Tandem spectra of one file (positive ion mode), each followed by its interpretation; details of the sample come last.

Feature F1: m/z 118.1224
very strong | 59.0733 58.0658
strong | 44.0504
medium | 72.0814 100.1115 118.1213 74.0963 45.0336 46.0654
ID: [M+H]+ of C6H15NO, probably N,N-Diethylethanolamine, CCN(CC)CCO. Class: Organonitrogen compounds. Estimated probability 0.80. It comes off at 11.3 min.
Ranked candidates for C6H15NO [M+H]+: N,N-Diethylethanolamine, CCN(CC)CCO: 80% | not listed: 20%
Peak assignments: 118.1213 C6H16NO+ (precursor) | 100.1115 C6H14N+ | 74.0963 C4H12N+ | 72.0814 C4H10N+ | 58.0658 C3H8N+ | 46.0654 C2H8N+ | 45.0336 C2H5O+ | 44.0504 C2H6N+

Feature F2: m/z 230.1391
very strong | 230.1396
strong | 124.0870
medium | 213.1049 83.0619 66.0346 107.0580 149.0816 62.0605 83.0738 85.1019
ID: Tentative composition C12H16N5+. This spectrum alone may not be enough to confirm it. Estimated probability 0.78. It comes off at 11.4 min.
Peak assignments: 230.1396 C12H16N5+ (precursor) | 149.0816 C7H9N4+ | 124.0870 C6H10N3+ | 85.1019 C6H13+ | 66.0346 C4H4N+

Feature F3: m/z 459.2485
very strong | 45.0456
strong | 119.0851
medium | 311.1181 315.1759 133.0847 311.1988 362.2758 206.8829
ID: Ion formula C21H41NaO7P+; adduct and structure open. This ion alone may not settle the call. Much of the strong signal is not assigned to this ion. It comes off at 11.4 min.

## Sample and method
Species: Homo sapiens
MS platform: 6545 Q-TOF LC/MS
Project: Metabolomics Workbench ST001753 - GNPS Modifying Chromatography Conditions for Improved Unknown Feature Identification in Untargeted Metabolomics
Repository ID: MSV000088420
